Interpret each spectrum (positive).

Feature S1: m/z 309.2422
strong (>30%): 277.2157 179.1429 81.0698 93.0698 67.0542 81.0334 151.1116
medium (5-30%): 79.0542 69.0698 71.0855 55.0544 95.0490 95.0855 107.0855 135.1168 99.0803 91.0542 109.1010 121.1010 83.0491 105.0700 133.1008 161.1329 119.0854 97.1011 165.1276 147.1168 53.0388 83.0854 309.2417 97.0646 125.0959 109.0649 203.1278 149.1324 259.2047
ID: Probably FA 18:3;O methyl ester, C19H32O3, as [M+H]+. Retention 8.3 min.
Peak formulas, by exact mass: 309.2417 C19H33O3+ (precursor); 277.2157 C18H29O2+ loss of CH4O; 259.2047 C18H27O+ loss of CH6O2; 179.1429 C12H19O+; 165.1276 C11H17O+; 161.1329 C12H17+; 151.1116 C10H15O+; 149.1324 C11H17+; 147.1168 C11H15+; 135.1168 C10H15+; 133.1008 C10H13+; 125.0959 C8H13O+; 121.1010 C9H13+; 119.0854 C9H11+; 109.1010 C8H13+; 109.0649 C7H9O+; 107.0855 C8H11+; 105.0700 C8H9+; 99.0803 C6H11O+; 97.1011 C7H13+; 97.0646 C6H9O+; 95.0855 C7H11+; 95.0490 C6H7O+; 93.0698 C7H9+; 91.0542 C7H7+; 83.0854 C6H11+; 83.0491 C5H7O+; 81.0698 C6H9+; 81.0334 C5H5O+; 79.0542 C6H7+; 71.0855 C5H11+; 69.0698 C5H9+; 67.0542 C5H7+; 55.0544 C4H7+; 53.0388 C4H5+

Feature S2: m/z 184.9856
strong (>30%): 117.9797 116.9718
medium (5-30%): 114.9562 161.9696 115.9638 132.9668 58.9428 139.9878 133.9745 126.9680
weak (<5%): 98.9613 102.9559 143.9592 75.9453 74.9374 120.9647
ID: Likely inorganic or metal-containing ion. Retention 8.3 min.

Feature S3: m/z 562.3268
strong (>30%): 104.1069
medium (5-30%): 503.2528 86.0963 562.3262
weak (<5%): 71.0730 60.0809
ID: A weak lead: LPC 18:0, C26H54NO7P, [M+K]+. Retention 8.3 min.
Peak formulas, by exact mass: 562.3262 C26H54KNO7P+ (precursor); 503.2528 C23H45KO7P+ loss of C3H9N; 104.1069 C5H14NO+; 86.0963 C5H12N+

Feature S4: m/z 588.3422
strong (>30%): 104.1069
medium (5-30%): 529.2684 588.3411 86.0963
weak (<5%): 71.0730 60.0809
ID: Probably LPC 20:1, C28H56NO7P, as [M+K]+. Another ion of the same compound would help confirm this. Retention 8.3 min.
Peak formulas, by exact mass: 588.3411 C28H56KNO7P+ (precursor); 529.2684 C25H47KO7P+ loss of C3H9N; 104.1069 C5H14NO+; 86.0963 C5H12N+; 60.0809 C3H10N+

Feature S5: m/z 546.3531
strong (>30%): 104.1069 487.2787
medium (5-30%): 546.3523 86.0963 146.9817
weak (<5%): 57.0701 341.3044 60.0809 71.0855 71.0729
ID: Ion C26H54NNaO7P+, likely [M+Na]+ of C26H54NO7P; structure open. Retention 8.3 min.
Peak formulas, by exact mass: 546.3523 C26H54NNaO7P+ (precursor); 487.2787 C23H45NaO7P+ loss of C3H9N; 341.3044 C21H41O3+; 146.9817 C2H5NaO4P+; 104.1069 C5H14NO+; 86.0963 C5H12N+; 57.0701 C4H9+

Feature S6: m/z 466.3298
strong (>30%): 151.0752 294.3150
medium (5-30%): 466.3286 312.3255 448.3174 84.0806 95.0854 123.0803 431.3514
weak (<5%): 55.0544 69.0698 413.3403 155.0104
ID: A weak lead: LPE O-18:1, C23H48NO6P, [M+H]+. Retention 8.3 min.
Peak formulas, by exact mass: 466.3286 C23H49NO6P+ (precursor); 448.3174 C23H47NO5P+ loss of H2O; 312.3255 C20H42NO+; 294.3150 C20H40N+; 151.0752 C9H11O2+; 123.0803 C8H11O+; 95.0854 C7H11+; 84.0806 C5H10N+

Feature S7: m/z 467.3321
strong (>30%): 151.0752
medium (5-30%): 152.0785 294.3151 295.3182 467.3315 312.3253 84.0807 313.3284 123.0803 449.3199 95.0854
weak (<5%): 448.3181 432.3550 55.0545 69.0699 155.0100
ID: Probably LPE O-18:1, C23H48NO6P, as [M+H]+. What was isolated is the M+1 isotope of that ion. Retention 8.3 min.

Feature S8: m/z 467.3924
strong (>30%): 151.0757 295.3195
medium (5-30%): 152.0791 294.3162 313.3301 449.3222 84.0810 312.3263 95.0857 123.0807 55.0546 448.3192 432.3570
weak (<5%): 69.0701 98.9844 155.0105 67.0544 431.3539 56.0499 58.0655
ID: Low-mass fragments fit 123.0807 C8H11O+, 95.0857 C7H11+, 84.0810 C5H10N+, 55.0546 C4H7+. No formula scored well. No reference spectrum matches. Retention 8.4 min.

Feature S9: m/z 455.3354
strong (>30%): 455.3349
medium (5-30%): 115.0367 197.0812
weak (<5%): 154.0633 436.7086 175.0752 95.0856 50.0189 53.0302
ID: Best ion formula, uncertain: C24H48NaO6+. Another ion of the same compound would help confirm this. Retention 8.4 min.

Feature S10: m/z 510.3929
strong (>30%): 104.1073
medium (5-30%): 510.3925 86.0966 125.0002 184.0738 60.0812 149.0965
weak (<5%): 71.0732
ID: Ion C26H57NO6P+, likely [M+H]+ of C26H56NO6P; structure open. Likely class: Glycerophospholipids. Retention 8.4 min.
Peak formulas, by exact mass: 510.3925 C26H57NO6P+ (precursor); 184.0738 C5H15NO4P+; 149.0965 C10H13O+; 125.0002 C2H6O4P+; 104.1073 C5H14NO+; 86.0966 C5H12N+; 60.0812 C3H10N+

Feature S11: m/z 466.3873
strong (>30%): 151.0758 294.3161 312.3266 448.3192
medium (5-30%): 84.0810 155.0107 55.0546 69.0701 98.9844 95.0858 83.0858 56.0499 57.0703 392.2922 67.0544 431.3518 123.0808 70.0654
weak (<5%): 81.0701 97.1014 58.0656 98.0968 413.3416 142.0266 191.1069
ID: Low-mass fragments fit 123.0808 C8H11O+, 95.0858 C7H11+, 84.0810 C5H10N+, 83.0858 C6H11+, 70.0654 C4H8N+, 69.0701 C5H9+, 67.0544 C5H7+, 57.0703 C4H9+, 56.0499 C3H6N+, 55.0546 C4H7+. Commonly read as 84.0810 (lysine or pipecolate immonium), though other structures fit. Tentative formulas, best first: C28H52NO4+ 0.32. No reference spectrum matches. Retention 8.4 min.

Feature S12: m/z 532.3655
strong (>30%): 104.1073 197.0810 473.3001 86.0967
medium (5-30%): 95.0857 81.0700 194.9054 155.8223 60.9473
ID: Low-mass fragments fit 104.1073 C5H14NO+, 95.0857 C7H11+, 86.0967 C5H12N+, 81.0700 C6H9+. Commonly read as 104.1073 (choline), 86.0967 (leucine or isoleucine immonium), though other structures fit. No formula scored well. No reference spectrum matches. Retention 8.4 min.

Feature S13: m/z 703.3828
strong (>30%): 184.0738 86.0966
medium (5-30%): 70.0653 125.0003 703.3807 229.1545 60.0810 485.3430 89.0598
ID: Low-mass fragments fit 89.0598 C4H9O2+, 86.0966 C5H12N+, 70.0653 C4H8N+, 60.0810 C3H10N+. Commonly read as 70.0653 (proline immonium), though other structures fit. No formula scored well. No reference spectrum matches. Retention 8.4 min.

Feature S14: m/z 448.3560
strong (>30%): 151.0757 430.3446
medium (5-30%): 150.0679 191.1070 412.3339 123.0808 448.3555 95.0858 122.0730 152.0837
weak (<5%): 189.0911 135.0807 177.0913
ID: Precursor loses H2O to 430.3446, 2 H2O to 412.3339. Low-mass fragments fit 123.0808 C8H11O+, 95.0858 C7H11+. Tentative formulas, best first: C26H46N3O3+ 0.49. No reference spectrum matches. Retention 8.4 min.

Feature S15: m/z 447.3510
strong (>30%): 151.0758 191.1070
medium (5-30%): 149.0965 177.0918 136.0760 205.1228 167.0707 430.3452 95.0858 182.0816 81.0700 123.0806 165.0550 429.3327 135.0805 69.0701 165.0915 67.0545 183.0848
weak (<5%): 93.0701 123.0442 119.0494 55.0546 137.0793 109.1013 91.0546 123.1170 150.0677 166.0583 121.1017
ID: Low-mass fragments fit 149.0965 C10H13O+, 136.0760 C8H10NO+, 135.0805 C9H11O+, 123.0806 C8H11O+, 95.0858 C7H11+, 81.0700 C6H9+, 69.0701 C5H9+, 67.0545 C5H7+. Commonly read as 136.0760 (tyrosine immonium), though other structures fit. Tentative formulas, best first: C25H51O4S+ 0.17. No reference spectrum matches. Retention 8.5 min.

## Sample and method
Organism: Mus musculus
MS platform: Q Exactive
Title: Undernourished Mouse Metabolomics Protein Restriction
